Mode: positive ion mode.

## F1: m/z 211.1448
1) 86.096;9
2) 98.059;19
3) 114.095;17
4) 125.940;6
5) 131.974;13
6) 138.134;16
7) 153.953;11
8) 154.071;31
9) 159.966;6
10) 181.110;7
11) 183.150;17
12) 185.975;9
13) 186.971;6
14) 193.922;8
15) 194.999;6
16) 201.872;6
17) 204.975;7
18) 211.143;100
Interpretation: Tentative composition C11H19N2O2+. Retention time: 623 s.

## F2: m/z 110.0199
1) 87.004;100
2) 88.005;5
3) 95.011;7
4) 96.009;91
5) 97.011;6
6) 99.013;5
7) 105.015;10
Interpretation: Reads as magnesium adduct ion (MgC2H4N3O+). This scan alone may not settle the call. Estimated probability 0.90. Retention time: 624 s.

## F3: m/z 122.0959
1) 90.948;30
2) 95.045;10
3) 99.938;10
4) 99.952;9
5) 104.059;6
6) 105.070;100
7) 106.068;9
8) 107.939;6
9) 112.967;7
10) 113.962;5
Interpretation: Composition C8H12N+; not identified further. Class: Benzene and substituted derivatives. This scan alone may not settle the call. Estimated probability 0.96. Retention time: 625 s.
Fragment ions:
- m/z 105.070 C8H9+ loss of NH3

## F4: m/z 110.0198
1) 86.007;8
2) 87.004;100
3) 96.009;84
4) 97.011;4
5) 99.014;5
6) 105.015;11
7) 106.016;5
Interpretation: Reads as magnesium adduct ion (MgC2H4N3O+). This scan alone may not settle the call. Estimated probability 0.90. Retention time: 626 s.

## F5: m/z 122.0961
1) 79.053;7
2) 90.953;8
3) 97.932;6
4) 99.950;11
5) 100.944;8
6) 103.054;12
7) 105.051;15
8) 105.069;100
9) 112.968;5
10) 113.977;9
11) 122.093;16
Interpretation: Composition C8H12N+; not identified further. Class: Benzene and substituted derivatives. This scan alone may not settle the call. Estimated probability 0.98. Retention time: 626 s.
Fragment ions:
- m/z 79.053 C6H7+ loss of C2H5N
- m/z 105.069 C8H9+ loss of NH3

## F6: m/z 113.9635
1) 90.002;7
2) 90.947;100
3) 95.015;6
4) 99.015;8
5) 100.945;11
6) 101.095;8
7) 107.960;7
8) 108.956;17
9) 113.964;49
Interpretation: Reads as inorganic or metal-containing ion. Estimated probability 0.80. Retention time: 636 s.

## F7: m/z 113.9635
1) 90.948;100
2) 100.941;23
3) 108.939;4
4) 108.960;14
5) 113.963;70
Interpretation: Reads as iron adduct ion (FeC2H4NO+). Estimated probability 0.96. Retention time: 638 s.

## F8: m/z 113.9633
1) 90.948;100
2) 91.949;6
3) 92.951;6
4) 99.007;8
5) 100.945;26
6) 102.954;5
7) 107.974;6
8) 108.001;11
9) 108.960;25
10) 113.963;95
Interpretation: Reads as inorganic or metal-containing ion. Estimated probability 0.80. Retention time: 639 s.

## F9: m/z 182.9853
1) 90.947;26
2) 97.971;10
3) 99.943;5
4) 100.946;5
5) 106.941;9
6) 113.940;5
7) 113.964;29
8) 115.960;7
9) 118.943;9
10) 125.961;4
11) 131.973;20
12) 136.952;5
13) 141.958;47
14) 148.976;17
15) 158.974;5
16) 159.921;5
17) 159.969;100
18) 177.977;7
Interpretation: Reads as inorganic or metal-containing ion. Estimated probability 0.80. Retention time: 642 s.

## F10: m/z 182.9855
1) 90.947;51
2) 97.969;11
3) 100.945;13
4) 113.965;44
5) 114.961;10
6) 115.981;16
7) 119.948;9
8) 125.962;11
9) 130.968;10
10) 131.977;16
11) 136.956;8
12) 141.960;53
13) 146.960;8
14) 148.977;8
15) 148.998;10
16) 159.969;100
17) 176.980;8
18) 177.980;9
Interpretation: Reads as inorganic or metal-containing ion. Estimated probability 0.80. Retention time: 643 s.

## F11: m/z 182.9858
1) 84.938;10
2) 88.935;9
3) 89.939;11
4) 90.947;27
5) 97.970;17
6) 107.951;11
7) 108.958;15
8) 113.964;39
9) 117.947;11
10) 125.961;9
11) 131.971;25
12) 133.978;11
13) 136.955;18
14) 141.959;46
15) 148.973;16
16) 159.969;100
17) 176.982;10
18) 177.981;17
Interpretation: Reads as inorganic or metal-containing ion. Estimated probability 0.80. Retention time: 644 s.

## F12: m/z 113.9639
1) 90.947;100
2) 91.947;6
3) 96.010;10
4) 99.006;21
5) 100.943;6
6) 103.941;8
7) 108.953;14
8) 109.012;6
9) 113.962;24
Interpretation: Reads as iron adduct ion (FeC2H4NO+). Estimated probability 0.96. Retention time: 672 s.

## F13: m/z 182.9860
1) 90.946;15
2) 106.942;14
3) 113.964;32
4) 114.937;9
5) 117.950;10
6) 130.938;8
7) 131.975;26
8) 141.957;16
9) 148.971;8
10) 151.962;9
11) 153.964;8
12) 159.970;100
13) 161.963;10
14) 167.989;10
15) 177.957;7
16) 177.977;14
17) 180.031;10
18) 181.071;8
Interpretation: Tentative composition C9H4NaOS+. This scan alone may not settle the call. Some main peaks are unassigned, so the spectrum may be mixed. Retention time: 676 s.

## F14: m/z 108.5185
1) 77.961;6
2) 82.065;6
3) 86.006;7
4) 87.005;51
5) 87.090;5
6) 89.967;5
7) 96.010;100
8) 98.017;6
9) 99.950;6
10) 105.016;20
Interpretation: No formula scored well. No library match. Retention time: 682 s.

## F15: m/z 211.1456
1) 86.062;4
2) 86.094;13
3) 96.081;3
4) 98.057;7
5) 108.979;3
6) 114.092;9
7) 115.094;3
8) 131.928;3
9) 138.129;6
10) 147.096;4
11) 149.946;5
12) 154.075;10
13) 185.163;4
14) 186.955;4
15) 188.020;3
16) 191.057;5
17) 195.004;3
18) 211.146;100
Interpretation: Composition C11H19N2O2+; not identified further. This scan alone may not settle the call. Retention time: 688 s.

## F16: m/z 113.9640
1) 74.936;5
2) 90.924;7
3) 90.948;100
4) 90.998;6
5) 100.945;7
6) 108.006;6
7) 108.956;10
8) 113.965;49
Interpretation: Reads as iron adduct ion (FeC2H4NO+). Estimated probability 0.96. Retention time: 692 s.

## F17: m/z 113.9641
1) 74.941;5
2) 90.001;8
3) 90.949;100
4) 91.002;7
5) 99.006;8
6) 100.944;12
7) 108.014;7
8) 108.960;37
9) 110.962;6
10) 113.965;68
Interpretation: Reads as iron adduct ion (FeC2H4NO+). Estimated probability 0.96. Retention time: 692 s.

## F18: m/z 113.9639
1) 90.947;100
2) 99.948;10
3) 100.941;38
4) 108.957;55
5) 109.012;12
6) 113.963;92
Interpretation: Reads as iron adduct ion (FeC2H4NO+). Estimated probability 0.96. Retention time: 693 s.

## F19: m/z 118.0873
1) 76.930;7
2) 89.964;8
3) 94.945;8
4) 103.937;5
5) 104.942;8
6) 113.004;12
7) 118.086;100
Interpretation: Tentative composition C5H12NO2+. Retention time: 700 s.

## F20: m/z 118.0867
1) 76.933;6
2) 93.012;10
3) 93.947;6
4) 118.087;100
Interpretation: Tentative composition C5H12NO2+. Retention time: 705 s.

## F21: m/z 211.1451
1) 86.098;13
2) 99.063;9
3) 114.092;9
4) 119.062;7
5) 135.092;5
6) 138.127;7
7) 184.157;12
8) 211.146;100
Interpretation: Tentatively Cyclo(proline-leucine), CC(C)CC1NC(=O)C2CCCN2C1=O or a related isomer (C11H18N2O2, [M+H]+). Estimated probability 0.53. Retention time: 720 s.
Ranked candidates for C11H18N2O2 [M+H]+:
- Cyclo(proline-leucine), CC(C)CC1NC(=O)C2CCCN2C1=O: 53%
- CCCCC1NC(=O)C2CCCN2C1=O: 4%
- none of these: 43%
Fragment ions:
- m/z 86.098 C5H12N+
- m/z 114.092 C6H12NO+ loss of C5H7NO
- m/z 135.092 C8H11N2+ loss of C3H8O2
- m/z 138.127 C9H16N+ loss of C2H3NO2
- m/z 211.146 C11H19N2O2+ precursor

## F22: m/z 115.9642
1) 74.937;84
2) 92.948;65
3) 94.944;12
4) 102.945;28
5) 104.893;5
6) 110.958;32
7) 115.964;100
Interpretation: Reads as inorganic or metal-containing ion. Estimated probability 0.80. Retention time: 726 s.

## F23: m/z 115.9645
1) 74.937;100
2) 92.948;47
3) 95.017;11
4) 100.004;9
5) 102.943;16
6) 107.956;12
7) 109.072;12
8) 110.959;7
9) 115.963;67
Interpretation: Reads as inorganic or metal-containing ion. Estimated probability 0.80. Retention time: 733 s.

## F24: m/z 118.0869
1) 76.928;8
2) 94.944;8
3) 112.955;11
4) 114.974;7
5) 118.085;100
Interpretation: Tentative composition C5H12NO2+. Retention time: 735 s.

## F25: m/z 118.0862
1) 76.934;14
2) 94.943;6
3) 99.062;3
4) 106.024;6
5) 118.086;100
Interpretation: Tentative composition C5H12NO2+. Retention time: 736 s.

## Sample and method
Source given for the study: Escherichia coli
Mass spectrometer: maXis 4G
Sample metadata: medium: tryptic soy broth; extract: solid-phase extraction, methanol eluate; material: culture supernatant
Title: AMG Bloom Attack
Accession: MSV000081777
